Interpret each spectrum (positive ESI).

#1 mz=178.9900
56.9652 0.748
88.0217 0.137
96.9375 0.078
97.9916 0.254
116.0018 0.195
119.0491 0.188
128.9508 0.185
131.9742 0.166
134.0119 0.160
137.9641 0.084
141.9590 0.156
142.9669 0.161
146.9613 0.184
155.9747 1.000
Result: Reads as inorganic or metal-containing ion. Eluted at 5.0 min.

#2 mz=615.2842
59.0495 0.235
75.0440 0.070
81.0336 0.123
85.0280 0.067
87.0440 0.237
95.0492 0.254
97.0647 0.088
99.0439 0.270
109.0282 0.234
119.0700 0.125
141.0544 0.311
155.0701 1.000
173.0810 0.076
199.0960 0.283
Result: By mass alone: 119.0700 C5H11O3+, 87.0440 C4H7O2+, 85.0280 C4H5O2+, 75.0440 C3H7O2+, 59.0495 C3H7O+. Formula: undetermined. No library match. Eluted at 5.0 min.

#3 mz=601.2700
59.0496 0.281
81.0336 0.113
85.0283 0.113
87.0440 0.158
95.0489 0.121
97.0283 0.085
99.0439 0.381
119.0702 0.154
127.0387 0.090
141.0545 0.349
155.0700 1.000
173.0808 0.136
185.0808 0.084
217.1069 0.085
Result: Tentative composition C25H45O16+. Eluted at 5.0 min.
Annotated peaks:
  59.0496: C3H7O+
  81.0336: C5H5O+
  85.0283: C4H5O2+
  87.0440: C4H7O2+
  95.0489: C6H7O+
  97.0283: C5H5O2+
  99.0439: C5H7O2+
  119.0702: C5H11O3+
  127.0387: C6H7O3+
  141.0545: C7H9O3+
  155.0700: C8H11O3+
  173.0808: C8H13O4+
  185.0808: C9H13O4+
  217.1069: C10H17O5+

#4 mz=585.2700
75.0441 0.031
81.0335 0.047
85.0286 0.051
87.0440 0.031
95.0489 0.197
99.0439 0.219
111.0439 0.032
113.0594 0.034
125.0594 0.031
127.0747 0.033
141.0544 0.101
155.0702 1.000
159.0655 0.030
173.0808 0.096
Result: Tentative composition C25H45O15+. Eluted at 5.1 min.
Annotated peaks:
  81.0335: C5H5O+
  85.0286: C4H5O2+
  95.0489: C6H7O+
  99.0439: C5H7O2+
  141.0544: C7H9O3+
  155.0702: C8H11O3+
  173.0808: C8H13O4+

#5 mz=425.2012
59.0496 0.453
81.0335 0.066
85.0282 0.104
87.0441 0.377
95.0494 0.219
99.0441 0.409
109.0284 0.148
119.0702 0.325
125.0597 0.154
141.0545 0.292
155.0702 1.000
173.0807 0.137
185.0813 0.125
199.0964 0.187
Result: Tentative composition C18H33O11+. Eluted at 5.1 min.
Annotated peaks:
  59.0496: C3H7O+
  81.0335: C5H5O+
  85.0282: C4H5O2+
  87.0441: C4H7O2+
  95.0494: C6H7O+
  99.0441: C5H7O2+
  109.0284: C6H5O2+
  119.0702: C5H11O3+
  125.0597: C7H9O2+
  141.0545: C7H9O3+
  155.0702: C8H11O3+
  173.0807: C8H13O4+
  185.0813: C9H13O4+
  199.0964: C10H15O4+

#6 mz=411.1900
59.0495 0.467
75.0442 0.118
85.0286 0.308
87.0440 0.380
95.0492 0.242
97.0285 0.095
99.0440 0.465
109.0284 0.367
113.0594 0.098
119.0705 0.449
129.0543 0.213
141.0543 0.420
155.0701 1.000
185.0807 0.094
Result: By mass alone: 119.0705 C5H11O3+, 87.0440 C4H7O2+, 85.0286 C4H5O2+, 75.0442 C3H7O2+, 59.0495 C3H7O+. Tentative formulas, best first: C23H27N2O5+, score 0.27. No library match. Eluted at 5.1 min.

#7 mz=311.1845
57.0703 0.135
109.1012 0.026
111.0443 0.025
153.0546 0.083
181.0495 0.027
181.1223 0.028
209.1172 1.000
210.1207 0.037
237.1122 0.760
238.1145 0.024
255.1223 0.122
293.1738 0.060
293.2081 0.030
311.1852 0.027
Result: C17H27O5+; most likely C17H26O5 as [M+H]+. No structure assigned. Eluted at 5.1 min.
Annotated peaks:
  57.0703: C4H9+
  153.0546: C8H9O3+
  209.1172: C12H17O3+
  237.1122: C13H17O4+
  255.1223: C13H19O5+
  293.1738: C17H25O4+
  311.1852: precursor

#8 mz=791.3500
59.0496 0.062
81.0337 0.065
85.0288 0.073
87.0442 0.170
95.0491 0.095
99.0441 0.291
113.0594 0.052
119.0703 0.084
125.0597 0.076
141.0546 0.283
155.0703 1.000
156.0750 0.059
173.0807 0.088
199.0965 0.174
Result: By mass alone: 119.0703 C5H11O3+, 87.0442 C4H7O2+, 85.0288 C4H5O2+, 59.0496 C3H7O+. Formula: undetermined. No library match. Eluted at 5.1 min.

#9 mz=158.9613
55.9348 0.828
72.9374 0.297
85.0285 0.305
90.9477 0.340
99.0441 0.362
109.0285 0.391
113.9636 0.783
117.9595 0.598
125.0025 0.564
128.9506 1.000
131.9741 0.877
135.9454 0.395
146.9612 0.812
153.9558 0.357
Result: Reads as inorganic or metal-containing ion. Eluted at 5.2 min.

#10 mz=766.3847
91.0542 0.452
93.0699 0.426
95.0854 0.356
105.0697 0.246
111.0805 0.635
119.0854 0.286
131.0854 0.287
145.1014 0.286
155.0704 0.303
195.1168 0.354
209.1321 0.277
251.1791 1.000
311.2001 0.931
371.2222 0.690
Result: By mass alone: 145.1014 C11H13+, 131.0854 C10H11+, 119.0854 C9H11+, 105.0697 C8H9+, 95.0854 C7H11+, 93.0699 C7H9+, 91.0542 C7H7+. Formula: undetermined. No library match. Eluted at 5.2 min.

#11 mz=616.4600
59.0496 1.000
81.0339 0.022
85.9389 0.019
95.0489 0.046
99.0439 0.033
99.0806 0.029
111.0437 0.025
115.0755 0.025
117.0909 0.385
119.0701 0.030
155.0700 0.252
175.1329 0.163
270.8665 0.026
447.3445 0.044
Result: Likely PPG (10), CC(O)COC(C)COC(C)COC(C)COC(C)COC(C)COC(C)COC(C)COC(C)COC(C)CO (C30H62O11, [M+NH4]+). Eluted at 5.2 min.
Annotated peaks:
  59.0496: C3H7O+
  95.0489: C6H7O+
  117.0909: C6H13O2+
  155.0700: C8H11O3+
  175.1329: C9H19O3+
Structure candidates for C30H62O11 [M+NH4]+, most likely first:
  PPG (10), CC(O)COC(C)COC(C)COC(C)COC(C)COC(C)COC(C)COC(C)COC(C)COC(C)CO: 0.79
  CC(O)COC(C)COC(C)COC(C)COC(C)COCC(C)OCC(C)OCC(C)OCC(C)OCC(C)O: 0.06
  other: 0.15

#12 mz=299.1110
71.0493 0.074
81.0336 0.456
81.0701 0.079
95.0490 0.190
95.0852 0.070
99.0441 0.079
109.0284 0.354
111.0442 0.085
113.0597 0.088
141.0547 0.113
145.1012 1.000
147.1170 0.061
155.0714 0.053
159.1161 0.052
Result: Tentative composition C14H19O7+. The call may need more than this one scan. Eluted at 5.2 min.
Annotated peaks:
  71.0493: C4H7O+
  81.0336: C5H5O+
  81.0701: C6H9+
  95.0490: C6H7O+
  95.0852: C7H11+
  99.0441: C5H7O2+
  109.0284: C6H5O2+
  111.0442: C6H7O2+
  113.0597: C6H9O2+
  141.0547: C7H9O3+
  145.1012: C11H13+
  147.1170: C11H15+
  159.1161: C12H15+

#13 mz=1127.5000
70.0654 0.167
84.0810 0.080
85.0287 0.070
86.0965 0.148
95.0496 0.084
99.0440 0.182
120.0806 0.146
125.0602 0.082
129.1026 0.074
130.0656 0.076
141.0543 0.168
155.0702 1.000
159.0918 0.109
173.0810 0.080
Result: By mass alone: 159.0918 C10H11N2+, 130.0656 C9H8N+, 129.1026 C6H13N2O+, 125.0602 C7H9O2+, 120.0806 C8H10N+, 95.0496 C6H7O+, 86.0965 C5H12N+, 85.0287 C4H5O2+, 84.0810 C5H10N+, 70.0654 C4H8N+. Formula: undetermined. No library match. Eluted at 5.2 min.

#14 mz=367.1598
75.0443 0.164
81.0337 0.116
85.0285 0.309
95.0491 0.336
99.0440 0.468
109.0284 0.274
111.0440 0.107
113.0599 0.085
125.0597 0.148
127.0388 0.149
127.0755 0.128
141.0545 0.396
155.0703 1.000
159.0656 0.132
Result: Tentative composition C15H27O10+. Eluted at 5.2 min.
Annotated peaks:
  75.0443: C3H7O2+
  81.0337: C5H5O+
  85.0285: C4H5O2+
  95.0491: C6H7O+
  99.0440: C5H7O2+
  109.0284: C6H5O2+
  111.0440: C6H7O2+
  113.0599: C6H9O2+
  125.0597: C7H9O2+
  127.0388: C6H7O3+
  127.0755: C7H11O2+
  141.0545: C7H9O3+
  155.0703: C8H11O3+
  159.0656: C7H11O4+

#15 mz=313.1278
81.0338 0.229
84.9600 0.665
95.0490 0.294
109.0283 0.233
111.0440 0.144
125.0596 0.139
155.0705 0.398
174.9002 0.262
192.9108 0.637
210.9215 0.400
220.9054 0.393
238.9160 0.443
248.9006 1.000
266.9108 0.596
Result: By mass alone: 155.0705 C8H11O3+, 81.0338 C5H5O+. Formula: undetermined. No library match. Eluted at 5.3 min.

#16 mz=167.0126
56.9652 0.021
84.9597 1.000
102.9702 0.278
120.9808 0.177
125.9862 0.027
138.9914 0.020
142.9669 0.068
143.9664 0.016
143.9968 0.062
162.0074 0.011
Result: Reads as inorganic or metal-containing ion. Eluted at 5.3 min.

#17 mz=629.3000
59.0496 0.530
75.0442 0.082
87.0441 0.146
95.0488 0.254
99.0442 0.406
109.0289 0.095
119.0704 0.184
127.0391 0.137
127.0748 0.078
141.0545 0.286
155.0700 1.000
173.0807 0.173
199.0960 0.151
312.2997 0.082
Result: By mass alone: 119.0704 C5H11O3+, 109.0289 C6H5O2+, 87.0441 C4H7O2+, 75.0442 C3H7O2+, 59.0496 C3H7O+. Formula: undetermined. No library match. Eluted at 5.3 min.

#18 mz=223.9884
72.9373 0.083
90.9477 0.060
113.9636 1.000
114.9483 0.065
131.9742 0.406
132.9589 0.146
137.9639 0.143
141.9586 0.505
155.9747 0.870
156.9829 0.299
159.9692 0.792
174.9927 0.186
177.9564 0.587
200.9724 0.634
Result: Reads as inorganic or metal-containing ion. Eluted at 5.3 min.

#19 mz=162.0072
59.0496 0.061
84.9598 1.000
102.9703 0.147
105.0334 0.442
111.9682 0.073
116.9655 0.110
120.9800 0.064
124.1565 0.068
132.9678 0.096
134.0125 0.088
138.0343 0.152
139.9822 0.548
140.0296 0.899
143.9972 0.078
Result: Reads as inorganic or metal-containing ion. Eluted at 5.4 min.

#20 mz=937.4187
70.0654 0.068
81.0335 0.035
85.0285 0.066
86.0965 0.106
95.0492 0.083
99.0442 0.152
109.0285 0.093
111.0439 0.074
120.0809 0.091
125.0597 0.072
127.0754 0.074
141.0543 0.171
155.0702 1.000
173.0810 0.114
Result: By mass alone: 120.0809 C8H10N+, 86.0965 C5H12N+, 85.0285 C4H5O2+, 70.0654 C4H8N+. Formula: undetermined. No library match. Eluted at 5.4 min.

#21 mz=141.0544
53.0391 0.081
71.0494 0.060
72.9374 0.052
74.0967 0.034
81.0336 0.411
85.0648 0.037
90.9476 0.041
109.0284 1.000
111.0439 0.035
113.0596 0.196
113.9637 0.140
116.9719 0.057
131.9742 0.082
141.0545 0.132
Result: C7H9O3+; most likely C7H8O3 as [M+H]+. No structure assigned. Eluted at 5.4 min.
Annotated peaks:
  53.0391: C4H5+
  71.0494: C4H7O+
  81.0336: C5H5O+
  109.0284: C6H5O2+
  113.0596: C6H9O2+
  141.0545: precursor

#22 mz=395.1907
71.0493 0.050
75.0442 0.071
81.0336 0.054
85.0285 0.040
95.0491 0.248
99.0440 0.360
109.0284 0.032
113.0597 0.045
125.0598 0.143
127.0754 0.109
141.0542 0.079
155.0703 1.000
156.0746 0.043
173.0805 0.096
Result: C17H31O10+; most likely C17H30O10 as [M+H]+. No structure assigned. Eluted at 5.4 min.
Annotated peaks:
  71.0493: C4H7O+
  75.0442: C3H7O2+
  81.0336: C5H5O+
  85.0285: C4H5O2+
  95.0491: C6H7O+
  99.0440: C5H7O2+
  113.0597: C6H9O2+
  125.0598: C7H9O2+
  127.0754: C7H11O2+
  141.0542: C7H9O3+
  155.0703: C8H11O3+
  173.0805: C8H13O4+
Structure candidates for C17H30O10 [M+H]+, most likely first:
  COCC1OC(OC2C3COC(O3)C(OC)C2OC)C(OC)C(OC)C1O (in silico): 0.10
  COCC1OC(OC2C3COC(O3)C(O)C2OC)C(OC)C(OC)C1OC (in silico): 0.03
  COCC1OC(OC2C=C(OC)C(O)OC2CO)C(OC)C(OC)C1OC: 0.03
  COCC1OC(OC2C3COC(O3)C(OC)C2OC)C(O)C(OC)C1OC (in silico): 0.03
  other: 0.81

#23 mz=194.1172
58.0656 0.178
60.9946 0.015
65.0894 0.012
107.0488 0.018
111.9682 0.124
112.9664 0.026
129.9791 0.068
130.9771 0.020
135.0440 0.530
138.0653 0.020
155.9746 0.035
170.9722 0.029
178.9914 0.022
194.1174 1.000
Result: C11H16NO2+; most likely C11H15NO2 as [M+H]+. No structure assigned. A better scan would help confirm this. Eluted at 5.4 min.
Annotated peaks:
  58.0656: C3H8N+
  135.0440: C8H7O2+
  194.1174: precursor

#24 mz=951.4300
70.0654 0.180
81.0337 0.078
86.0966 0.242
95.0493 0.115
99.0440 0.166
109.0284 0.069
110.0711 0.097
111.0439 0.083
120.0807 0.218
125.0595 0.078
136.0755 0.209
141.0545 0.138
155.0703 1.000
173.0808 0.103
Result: By mass alone: 120.0807 C8H10N+, 86.0966 C5H12N+, 70.0654 C4H8N+. Formula: undetermined. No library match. Eluted at 5.4 min.

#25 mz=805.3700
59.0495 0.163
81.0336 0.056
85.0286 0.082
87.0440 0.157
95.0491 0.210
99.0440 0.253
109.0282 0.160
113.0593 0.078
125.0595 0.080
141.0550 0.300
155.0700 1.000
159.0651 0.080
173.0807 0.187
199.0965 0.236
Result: By mass alone: 141.0550 C7H9O3+, 87.0440 C4H7O2+, 85.0286 C4H5O2+, 59.0495 C3H7O+. Formula: undetermined. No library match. Eluted at 5.4 min.

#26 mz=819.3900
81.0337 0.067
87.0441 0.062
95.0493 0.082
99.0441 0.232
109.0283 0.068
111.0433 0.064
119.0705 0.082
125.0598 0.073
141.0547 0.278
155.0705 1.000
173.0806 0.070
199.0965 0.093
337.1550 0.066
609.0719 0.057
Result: By mass alone: 119.0705 C5H11O3+, 87.0441 C4H7O2+. Formula: undetermined. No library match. Eluted at 5.4 min.

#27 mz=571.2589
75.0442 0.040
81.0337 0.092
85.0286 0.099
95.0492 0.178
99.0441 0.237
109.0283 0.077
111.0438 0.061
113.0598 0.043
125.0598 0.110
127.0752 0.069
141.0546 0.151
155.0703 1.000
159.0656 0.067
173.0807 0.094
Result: Tentative composition C24H43O15+. Eluted at 5.5 min.
Annotated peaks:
  81.0337: C5H5O+
  85.0286: C4H5O2+
  95.0492: C6H7O+
  99.0441: C5H7O2+
  109.0283: C6H5O2+
  111.0438: C6H7O2+
  113.0598: C6H9O2+
  125.0598: C7H9O2+
  127.0752: C7H11O2+
  141.0546: C7H9O3+
  155.0703: C8H11O3+
  159.0656: C7H11O4+
  173.0807: C8H13O4+

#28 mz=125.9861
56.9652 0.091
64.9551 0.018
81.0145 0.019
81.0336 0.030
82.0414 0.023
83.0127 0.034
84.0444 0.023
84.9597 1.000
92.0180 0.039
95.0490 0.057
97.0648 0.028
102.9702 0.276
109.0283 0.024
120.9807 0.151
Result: Probably not a sample metabolite as such: calcium adduct ion, CaC3H4NO2+. Eluted at 5.5 min.

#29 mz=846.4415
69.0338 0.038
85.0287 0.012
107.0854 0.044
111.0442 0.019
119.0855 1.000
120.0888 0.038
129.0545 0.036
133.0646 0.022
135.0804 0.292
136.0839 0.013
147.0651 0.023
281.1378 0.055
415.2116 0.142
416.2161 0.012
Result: Tentative composition C48H64NO12+. This ion alone may not settle the call. Eluted at 5.5 min.
Annotated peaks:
  107.0854: C8H11+
  119.0855: C9H11+
  135.0804: C9H11O+
  281.1378: C15H21O5+
  415.2116: C24H31O6+

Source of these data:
Source: Homo sapiens
Instrument: Q Exactive
This injection: material: saliva; extract: 80% methanol; time: 16:00 h
Project: SEED - Saliva Dataset
